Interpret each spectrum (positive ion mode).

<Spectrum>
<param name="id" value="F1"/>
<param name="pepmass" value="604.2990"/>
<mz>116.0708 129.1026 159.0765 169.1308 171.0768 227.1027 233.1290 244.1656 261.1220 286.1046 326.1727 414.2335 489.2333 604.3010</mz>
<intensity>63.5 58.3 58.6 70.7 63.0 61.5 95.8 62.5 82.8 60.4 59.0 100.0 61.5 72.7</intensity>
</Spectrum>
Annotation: Tentatively beta-casochemotide-1, CC(C)C(NC(=O)C1CCCN1C(=O)C(N)Cc1ccc(O)cc1)C(=O)NC(CCC(=O)O)C(=O)N1CCCC1C(=O)O or a related isomer (C29H41N5O9, [M+H]+). Likely class: Polypeptides. Estimated probability 0.61. tR 146 s.
Fragment ions: 116.0708 C5H10NO2+; 129.1026 C6H13N2O+; 159.0765 C6H11N2O3+; 171.0768 C7H11N2O3+; 227.1027 C10H15N2O4+; 233.1290 C13H17N2O2+; 244.1656 C11H22N3O3+; 414.2335 C18H32N5O6+ (loss of C11H10O3); 489.2333 C24H33N4O7+ (loss of C5H9NO2); 604.3010 C29H42N5O9+ (precursor)
Candidates for C29H41N5O9 [M+H]+, with the chance of each: 0.61 beta-casochemotide-1, CC(C)C(NC(=O)C1CCCN1C(=O)C(N)Cc1ccc(O)cc1)C(=O)NC(CCC(=O)O)C(=O)N1CCCC1C(=O)O; 0.39 none of these

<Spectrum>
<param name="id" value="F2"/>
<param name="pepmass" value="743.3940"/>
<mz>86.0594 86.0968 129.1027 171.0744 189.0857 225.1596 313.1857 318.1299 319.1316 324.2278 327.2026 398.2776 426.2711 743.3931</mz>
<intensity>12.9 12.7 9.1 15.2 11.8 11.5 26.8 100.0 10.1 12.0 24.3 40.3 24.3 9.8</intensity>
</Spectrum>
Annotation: Ion formula probably C32H55N8O12+. Estimated probability 0.68. tR 150 s.
Fragment ions: 86.0594 C4H8NO+; 86.0968 C5H12N+; 129.1027 C6H13N2O+; 225.1596 C12H21N2O2+; 324.2278 C17H30N3O3+; 743.3931 C32H55N8O12+ (precursor)

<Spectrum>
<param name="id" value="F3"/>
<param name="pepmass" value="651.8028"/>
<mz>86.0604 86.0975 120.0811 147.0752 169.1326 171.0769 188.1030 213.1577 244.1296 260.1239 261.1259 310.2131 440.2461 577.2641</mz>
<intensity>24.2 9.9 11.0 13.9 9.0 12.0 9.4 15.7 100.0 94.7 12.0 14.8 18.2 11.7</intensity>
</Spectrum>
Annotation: Small ions: 120.0811 C8H10N+, 86.0604 C4H8NO+. No formula scored well. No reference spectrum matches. tR 153 s.

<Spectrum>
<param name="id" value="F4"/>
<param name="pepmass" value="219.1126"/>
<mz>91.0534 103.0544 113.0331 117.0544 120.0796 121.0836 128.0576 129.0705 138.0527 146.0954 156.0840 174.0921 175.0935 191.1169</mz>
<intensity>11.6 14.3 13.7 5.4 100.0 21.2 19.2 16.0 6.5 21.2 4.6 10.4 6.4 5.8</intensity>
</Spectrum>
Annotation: Ion formula C12H15N2O2+; adduct and structure open. This scan alone may not settle the call. tR 153 s.

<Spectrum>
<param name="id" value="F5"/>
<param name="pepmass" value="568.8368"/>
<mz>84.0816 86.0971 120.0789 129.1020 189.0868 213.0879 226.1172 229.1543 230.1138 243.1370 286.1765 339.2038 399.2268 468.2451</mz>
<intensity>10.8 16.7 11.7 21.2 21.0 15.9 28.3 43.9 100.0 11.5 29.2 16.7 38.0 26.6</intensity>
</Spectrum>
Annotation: Small ions: 86.0971 C5H12N+, 84.0816 C5H10N+. Commonly read as 86.0971 (leucine or isoleucine immonium), though other structures fit. No formula scored well. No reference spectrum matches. tR 154 s.

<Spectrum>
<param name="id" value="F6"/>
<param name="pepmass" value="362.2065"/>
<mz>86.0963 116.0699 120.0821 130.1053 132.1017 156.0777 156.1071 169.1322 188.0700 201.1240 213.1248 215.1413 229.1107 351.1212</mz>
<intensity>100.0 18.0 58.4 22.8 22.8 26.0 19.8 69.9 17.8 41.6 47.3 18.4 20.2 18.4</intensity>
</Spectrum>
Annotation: Likely formula C19H27N3O4 ([M+H]+, ion C19H28N3O4+). This scan alone may not settle the call. Estimated probability 0.74. tR 154 s.
Fragment ions: 86.0963 C5H12N+; 116.0699 C5H10NO2+; 132.1017 C6H14NO2+; 188.0700 C11H10NO2+ (loss of C8H18N2O2); 201.1240 C9H17N2O3+ (loss of C10H11NO); 213.1248 C13H15N3+•; 215.1413 C13H17N3+•; 229.1107 C14H15NO2+•

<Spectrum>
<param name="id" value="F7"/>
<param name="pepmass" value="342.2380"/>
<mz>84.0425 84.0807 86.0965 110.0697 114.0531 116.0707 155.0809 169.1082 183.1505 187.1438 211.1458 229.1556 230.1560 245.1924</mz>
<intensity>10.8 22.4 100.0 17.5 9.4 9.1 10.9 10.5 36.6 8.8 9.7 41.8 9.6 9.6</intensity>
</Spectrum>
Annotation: Ion formula probably C17H32N3O4+. Estimated probability 0.63. tR 155 s.
Fragment ions: 84.0807 C5H10N+; 86.0965 C5H12N+; 116.0707 C5H10NO2+; 155.0809 C7H11N2O2+ (loss of C10H21NO2); 187.1438 C9H19N2O2+ (loss of C8H13NO2); 229.1556 C11H21N2O3+ (loss of C6H11NO)
Candidates for C17H31N3O4 [M+H]+, with the chance of each: 0.14 diprotin A, CCC(C)C(N)C(=O)N1CCCC1C(=O)NC(C(=O)O)C(C)CC; 0.08 Ile-Leu-Pro, CCC(C)C(N)C(=O)NC(CC(C)C)C(=O)N1CCCC1C(=O)O; 0.05 Leu-Pro-Ile, CCC(C)C(NC(=O)C1CCCN1C(=O)C(N)CC(C)C)C(=O)O; 0.04 Ile-Pro-Leu, CCC(C)C(N)C(=O)N1CCCC1C(=O)NC(CC(C)C)C(=O)O; 0.69 none of these

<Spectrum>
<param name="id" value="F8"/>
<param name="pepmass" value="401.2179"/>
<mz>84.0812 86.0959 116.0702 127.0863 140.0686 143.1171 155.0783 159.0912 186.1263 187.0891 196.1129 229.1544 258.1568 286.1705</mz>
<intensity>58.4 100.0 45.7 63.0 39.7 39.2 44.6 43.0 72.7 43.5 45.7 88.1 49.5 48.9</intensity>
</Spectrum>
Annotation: Tentatively CC(C)C(NC(=O)C(N)Cc1c[nH]c2ccccc12)C(=O)N1CCCC1C(=O)O or a related isomer (C21H28N4O4, [M+H]+). Likely class: Carboxylic acids and derivatives. Estimated probability 0.52. tR 155 s.
Fragment ions: 84.0812 C5H10N+; 86.0959 C5H12N+; 116.0702 C5H10NO2+; 127.0863 C6H11N2O+; 140.0686 C5H8N4O+•; 143.1171 C7H15N2O+; 159.0912 C10H11N2+; 196.1129 C14H14N+; 229.1544 C11H21N2O3+ (loss of C10H8N2O)
Candidates for C21H28N4O4 [M+H]+, with the chance of each: 0.39 CC(C)C(NC(=O)C(N)Cc1c[nH]c2ccccc12)C(=O)N1CCCC1C(=O)O; 0.61 none of these

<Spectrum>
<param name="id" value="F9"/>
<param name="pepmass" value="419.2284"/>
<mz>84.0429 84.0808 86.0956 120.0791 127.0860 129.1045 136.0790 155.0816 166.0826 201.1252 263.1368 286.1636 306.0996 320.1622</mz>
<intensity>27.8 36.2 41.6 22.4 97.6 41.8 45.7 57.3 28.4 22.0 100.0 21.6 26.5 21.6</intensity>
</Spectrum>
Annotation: Likely formula C21H30N4O5 ([M+H]+, ion C21H31N4O5+). This scan alone may not settle the call. Estimated probability 0.75. tR 156 s.
Fragment ions: 84.0808 C5H10N+; 86.0956 C5H12N+; 127.0860 C6H11N2O+; 155.0816 C7H11N2O2+; 166.0826 C4H12N3O4+; 201.1252 C12H15N3+•

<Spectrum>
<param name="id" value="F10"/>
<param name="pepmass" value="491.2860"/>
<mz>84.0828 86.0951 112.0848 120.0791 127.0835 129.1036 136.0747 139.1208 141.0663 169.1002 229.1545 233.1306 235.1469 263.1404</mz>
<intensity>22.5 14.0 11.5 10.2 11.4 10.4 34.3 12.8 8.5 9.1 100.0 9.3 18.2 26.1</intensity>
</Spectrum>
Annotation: Likely formula C25H38N4O6 ([M+H]+, ion C25H39N4O6+). Estimated probability 0.74. tR 157 s.
Fragment ions: 141.0663 C6H9N2O2+; 169.1002 C13H13+; 229.1545 C11H21N2O3+; 235.1469 C18H19+; 263.1404 C14H19N2O3+
Candidates for C25H38N4O6 [M+H]+, with the chance of each: 0.23 tyrosyl-l-valyl-l-prolyl-l-leucine, CC(C)CC(NC(=O)C1CCCN1C(=O)C(NC(=O)C(N)Cc1ccc(O)cc1)C(C)C)C(=O)O; 0.03 CCC(C)C(NC(=O)C1CCCN1C(=O)C(Cc1ccc(O)cc1)NC(=O)C(N)C(C)C)C(=O)O (in silico); 0.74 none of these

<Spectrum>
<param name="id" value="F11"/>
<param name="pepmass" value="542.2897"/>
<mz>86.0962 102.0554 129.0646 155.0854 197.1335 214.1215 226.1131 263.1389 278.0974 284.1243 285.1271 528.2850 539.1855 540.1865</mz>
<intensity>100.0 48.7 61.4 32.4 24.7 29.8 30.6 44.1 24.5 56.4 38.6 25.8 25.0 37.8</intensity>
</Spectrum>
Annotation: Small ions: 155.0854 C12H11+, 102.0554 C4H8NO2+, 86.0962 C5H12N+. Commonly read as 86.0962 (leucine or isoleucine immonium), though other structures fit. No formula scored well. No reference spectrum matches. tR 157 s.

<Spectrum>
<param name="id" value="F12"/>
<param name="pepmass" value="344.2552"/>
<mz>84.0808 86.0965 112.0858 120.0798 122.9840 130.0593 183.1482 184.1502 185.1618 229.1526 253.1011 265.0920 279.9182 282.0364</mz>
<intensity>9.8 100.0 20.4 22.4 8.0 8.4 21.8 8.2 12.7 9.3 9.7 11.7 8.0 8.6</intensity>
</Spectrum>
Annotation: Ion formula C17H34N3O4+; adduct and structure open. This scan alone may not settle the call. Estimated probability 0.95. tR 158 s.
Fragment ions: 84.0808 C5H10N+; 86.0965 C5H12N+; 120.0798 C8H10N+; 183.1482 C10H19N2O+ (loss of C7H15NO3)
Candidates for C17H33N3O4 [M+H]+, with the chance of each: 0.10 Leu-Val-Ile, CCC(C)C(NC(=O)C(NC(=O)C(N)CC(C)C)C(C)C)C(=O)O; 0.04 Ile-Val-Ile, CCC(C)C(N)C(=O)NC(C(=O)NC(C(=O)O)C(C)CC)C(C)C; 0.04 Ile-Ile-Val, CCC(C)C(N)C(=O)NC(C(=O)NC(C(=O)O)C(C)C)C(C)CC; 0.03 CCCC(N)C(=O)NC(C(=O)NC(C(=O)O)C(C)CC)C(C)CC (in silico); 0.79 none of these

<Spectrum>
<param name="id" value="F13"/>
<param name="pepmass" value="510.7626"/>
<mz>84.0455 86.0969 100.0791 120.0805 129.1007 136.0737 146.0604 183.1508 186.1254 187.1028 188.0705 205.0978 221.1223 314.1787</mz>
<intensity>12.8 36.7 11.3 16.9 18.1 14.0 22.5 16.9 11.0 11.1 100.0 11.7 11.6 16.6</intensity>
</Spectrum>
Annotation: Small ions: 120.0805 C8H10N+, 86.0969 C5H12N+. Commonly read as 120.0805 (phenylalanine immonium), 86.0969 (leucine or isoleucine immonium), though other structures fit. No formula scored well. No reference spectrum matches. tR 160 s.

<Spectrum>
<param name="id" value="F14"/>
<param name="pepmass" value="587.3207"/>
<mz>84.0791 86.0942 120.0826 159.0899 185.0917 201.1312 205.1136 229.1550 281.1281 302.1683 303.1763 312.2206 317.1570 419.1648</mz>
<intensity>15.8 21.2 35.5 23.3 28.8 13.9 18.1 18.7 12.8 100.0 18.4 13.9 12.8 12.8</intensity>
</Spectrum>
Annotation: Likely formula C29H42N6O7 ([M+H]+, ion C29H43N6O7+). This scan alone may not settle the call. Estimated probability 0.80. tR 162 s.
Fragment ions: 185.0917 C8H13N2O3+; 229.1550 C11H21N2O3+; 281.1281 C17H17N2O2+; 302.1683 C8H24N5O7+; 303.1763 C11H23N6O4+; 312.2206 C20H28N2O+•; 317.1570 C11H21N6O5+; 419.1648 C18H23N6O6+ (loss of C11H20O)

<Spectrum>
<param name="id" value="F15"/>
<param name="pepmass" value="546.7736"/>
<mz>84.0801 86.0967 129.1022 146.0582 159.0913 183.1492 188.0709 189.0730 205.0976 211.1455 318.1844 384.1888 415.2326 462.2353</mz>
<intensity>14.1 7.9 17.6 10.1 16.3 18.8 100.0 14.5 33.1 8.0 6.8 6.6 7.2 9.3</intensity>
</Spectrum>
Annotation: Small ions: 159.0913 C10H11N2+, 86.0967 C5H12N+, 84.0801 C5H10N+. Commonly read as 159.0913 (tryptophan immonium), though other structures fit. No formula scored well. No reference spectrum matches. tR 162 s.

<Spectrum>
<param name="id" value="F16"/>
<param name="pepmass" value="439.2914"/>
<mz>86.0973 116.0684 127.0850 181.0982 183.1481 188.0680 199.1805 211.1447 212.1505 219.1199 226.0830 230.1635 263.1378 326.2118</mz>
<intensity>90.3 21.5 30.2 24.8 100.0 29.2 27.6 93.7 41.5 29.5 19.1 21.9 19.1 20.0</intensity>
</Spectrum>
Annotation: Ion formula probably C22H39N4O5+. Estimated probability 0.57. tR 162 s.
Fragment ions: 86.0973 C5H12N+; 181.0982 C9H13N2O2+; 183.1481 C10H19N2O+; 199.1805 C11H23N2O+; 211.1447 C11H19N2O2+; 226.0830 C9H12N3O4+; 263.1378 C14H19N2O3+ (loss of C8H20N2O2); 326.2118 C21H28NO2+ (loss of CH11N3O3)

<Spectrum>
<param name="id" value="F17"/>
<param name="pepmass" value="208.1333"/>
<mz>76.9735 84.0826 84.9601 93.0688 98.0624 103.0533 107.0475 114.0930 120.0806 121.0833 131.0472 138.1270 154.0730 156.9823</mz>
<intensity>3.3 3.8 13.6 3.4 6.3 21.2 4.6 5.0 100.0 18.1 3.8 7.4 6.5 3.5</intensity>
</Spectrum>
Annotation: Ion formula C12H18NO2+; adduct and structure open. Likely class: Carboxylic acids and derivatives. This scan alone may not settle the call. Estimated probability 0.98. tR 163 s.
Fragment ions: 103.0533 C8H7+ (loss of C4H11NO2); 120.0806 C8H10N+ (loss of C4H8O2); 138.1270 C9H16N+ (loss of C3H2O2)

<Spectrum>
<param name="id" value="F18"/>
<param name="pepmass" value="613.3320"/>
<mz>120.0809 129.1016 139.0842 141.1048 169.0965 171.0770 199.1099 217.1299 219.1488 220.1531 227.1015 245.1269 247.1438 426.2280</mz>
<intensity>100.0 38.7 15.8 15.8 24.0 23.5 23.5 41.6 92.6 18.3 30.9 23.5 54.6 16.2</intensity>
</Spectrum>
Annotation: Small ions: 120.0809 C8H10N+. Commonly read as 120.0809 (phenylalanine immonium), though other structures fit. No formula scored well. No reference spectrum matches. tR 164 s.

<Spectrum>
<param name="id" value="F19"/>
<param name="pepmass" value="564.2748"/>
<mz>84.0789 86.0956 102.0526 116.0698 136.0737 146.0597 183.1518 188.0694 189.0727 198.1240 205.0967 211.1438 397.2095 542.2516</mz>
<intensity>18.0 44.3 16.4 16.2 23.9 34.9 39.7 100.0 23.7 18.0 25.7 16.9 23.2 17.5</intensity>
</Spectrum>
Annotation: Small ions: 116.0698 C5H10NO2+, 86.0956 C5H12N+. Commonly read as 86.0956 (leucine or isoleucine immonium), though other structures fit. No formula scored well. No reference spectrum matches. tR 165 s.

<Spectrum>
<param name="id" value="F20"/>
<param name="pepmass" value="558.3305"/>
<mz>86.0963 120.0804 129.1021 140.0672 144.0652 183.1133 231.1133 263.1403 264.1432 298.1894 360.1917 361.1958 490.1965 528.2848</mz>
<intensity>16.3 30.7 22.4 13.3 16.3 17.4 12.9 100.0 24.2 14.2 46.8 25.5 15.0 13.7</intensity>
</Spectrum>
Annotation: Tentatively CC(C)C(N)C(=O)NC(C(=O)N1CCCC1C(=O)N1CCCC1C(=O)NC(Cc1ccccc1)C(=O)O)C(C)C or a related isomer (C29H43N5O6, [M+H]+). This scan alone may not settle the call. Estimated probability 0.50. tR 166 s.
Fragment ions: 86.0963 C5H12N+; 120.0804 C8H10N+; 129.1021 C6H13N2O+; 144.0652 C6H10NO3+; 183.1133 C9H15N2O2+; 231.1133 C13H15N2O2+; 263.1403 C14H19N2O3+; 298.1894 C15H26N2O4+•; 360.1917 C19H26N3O4+ (loss of C10H18N2O2); 361.1958 C14H27N5O6+•; 528.2848 C27H38N5O6+ (loss of C2H6)
Candidates for C29H43N5O6 [M+H]+, with the chance of each: 0.36 CC(C)C(N)C(=O)NC(C(=O)N1CCCC1C(=O)N1CCCC1C(=O)NC(Cc1ccccc1)C(=O)O)C(C)C; 0.64 none of these

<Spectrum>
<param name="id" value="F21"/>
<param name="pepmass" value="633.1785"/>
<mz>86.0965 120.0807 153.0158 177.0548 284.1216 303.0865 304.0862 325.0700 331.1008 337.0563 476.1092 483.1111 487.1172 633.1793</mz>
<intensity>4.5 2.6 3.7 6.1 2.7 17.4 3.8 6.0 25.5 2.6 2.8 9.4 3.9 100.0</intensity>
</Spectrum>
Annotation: Small ions: 120.0807 C8H10N+, 86.0965 C5H12N+. Commonly read as 86.0965 (leucine or isoleucine immonium), though other structures fit. No formula scored well. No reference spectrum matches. tR 173 s.

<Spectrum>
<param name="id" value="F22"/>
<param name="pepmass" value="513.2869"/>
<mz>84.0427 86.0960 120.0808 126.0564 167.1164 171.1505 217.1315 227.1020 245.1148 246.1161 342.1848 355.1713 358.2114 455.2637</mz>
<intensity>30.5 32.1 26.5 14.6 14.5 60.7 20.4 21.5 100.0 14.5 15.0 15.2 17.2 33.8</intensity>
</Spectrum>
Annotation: Small ions: 120.0808 C8H10N+, 86.0960 C5H12N+. Commonly read as 120.0808 (phenylalanine immonium), 86.0960 (leucine or isoleucine immonium), though other structures fit. No formula scored well. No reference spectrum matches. tR 174 s.

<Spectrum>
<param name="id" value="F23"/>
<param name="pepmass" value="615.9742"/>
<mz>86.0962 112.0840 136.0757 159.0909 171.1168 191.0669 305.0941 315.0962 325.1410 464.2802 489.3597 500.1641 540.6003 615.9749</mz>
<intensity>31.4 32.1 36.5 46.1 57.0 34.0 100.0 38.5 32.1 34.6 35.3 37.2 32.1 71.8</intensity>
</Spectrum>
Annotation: Small ions: 171.1168 C13H15+, 159.0909 C10H11N2+, 86.0962 C5H12N+. Commonly read as 159.0909 (tryptophan immonium), 86.0962 (leucine or isoleucine immonium), though other structures fit. No formula scored well. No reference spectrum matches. tR 180 s.

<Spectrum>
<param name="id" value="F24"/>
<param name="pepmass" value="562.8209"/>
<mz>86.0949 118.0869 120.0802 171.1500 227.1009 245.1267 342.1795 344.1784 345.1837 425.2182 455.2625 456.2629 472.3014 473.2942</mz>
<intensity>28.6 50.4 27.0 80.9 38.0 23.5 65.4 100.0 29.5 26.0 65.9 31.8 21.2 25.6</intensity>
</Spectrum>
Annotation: Small ions: 171.1500 C9H19N2O+, 120.0802 C8H10N+, 118.0869 C5H12NO2+. Commonly read as 120.0802 (phenylalanine immonium), though other structures fit. No formula scored well. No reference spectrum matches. tR 187 s.

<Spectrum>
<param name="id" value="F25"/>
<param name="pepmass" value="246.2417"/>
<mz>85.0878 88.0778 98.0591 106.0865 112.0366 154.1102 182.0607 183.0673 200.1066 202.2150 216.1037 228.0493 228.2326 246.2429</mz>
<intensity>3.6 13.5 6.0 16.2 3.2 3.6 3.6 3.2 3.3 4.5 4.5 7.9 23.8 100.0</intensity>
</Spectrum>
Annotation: Ion formula C14H32NO2+; adduct and structure open. This scan alone may not settle the call. tR 218 s.

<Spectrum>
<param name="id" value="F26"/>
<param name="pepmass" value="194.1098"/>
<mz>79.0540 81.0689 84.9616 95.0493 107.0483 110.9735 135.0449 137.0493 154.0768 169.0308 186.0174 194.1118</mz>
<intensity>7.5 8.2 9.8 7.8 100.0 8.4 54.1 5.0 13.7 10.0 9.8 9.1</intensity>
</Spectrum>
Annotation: No formula scored well. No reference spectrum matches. tR 245 s.

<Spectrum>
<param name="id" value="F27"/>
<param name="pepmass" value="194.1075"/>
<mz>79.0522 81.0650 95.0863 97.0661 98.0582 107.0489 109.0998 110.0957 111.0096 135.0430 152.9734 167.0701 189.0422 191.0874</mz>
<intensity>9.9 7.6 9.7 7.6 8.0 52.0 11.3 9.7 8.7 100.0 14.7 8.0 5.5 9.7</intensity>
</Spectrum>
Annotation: No formula scored well. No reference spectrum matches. tR 246 s.

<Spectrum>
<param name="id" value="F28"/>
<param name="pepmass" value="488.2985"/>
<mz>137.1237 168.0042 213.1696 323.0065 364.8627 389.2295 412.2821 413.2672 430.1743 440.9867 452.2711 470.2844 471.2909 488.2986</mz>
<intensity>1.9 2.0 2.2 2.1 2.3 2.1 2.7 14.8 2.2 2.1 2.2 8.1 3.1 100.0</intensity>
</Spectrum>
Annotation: [M+Na]+ of C26H43NO6; probably glycocholic acid, CC(CCC(=O)NCC(=O)O)C1CCC2C3C(O)CC4CC(O)CCC4(C)C3CC(O)C12C or a near isomer. tR 253 s.

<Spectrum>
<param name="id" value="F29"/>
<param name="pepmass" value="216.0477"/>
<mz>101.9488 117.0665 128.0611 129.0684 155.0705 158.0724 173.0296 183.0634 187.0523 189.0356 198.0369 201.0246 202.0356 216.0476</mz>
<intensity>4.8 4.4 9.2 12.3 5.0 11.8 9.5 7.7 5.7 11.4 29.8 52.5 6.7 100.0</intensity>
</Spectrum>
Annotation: Likely formula C12H9NOS ([M+H]+, ion C12H10NOS+). Estimated probability 0.87. tR 259 s.
Fragment ions: 128.0611 C10H8+•; 158.0724 C11H10O+•; 173.0296 C10H7NS+•; 198.0369 C12H8NS+ (loss of H2O); 201.0246 C11H7NOS+•; 216.0476 C12H10NOS+ (precursor)
Candidates for C12H9NOS [M+H]+, with the chance of each: 0.10 10H-phenothiazine 5-oxide, O=S1c2ccccc2Nc2ccccc21; 0.90 none of these

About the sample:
MS platform: maXis
Sample: time: 72 h anaerobic incubation; medium: fecal culture medium with bile salts; strain: Lactobacillus gasseri EX336960VC03; run type: medium control; extract: methanol; method: polar C18 reverse phase, positive ESI, maXis Q-ToF
Study: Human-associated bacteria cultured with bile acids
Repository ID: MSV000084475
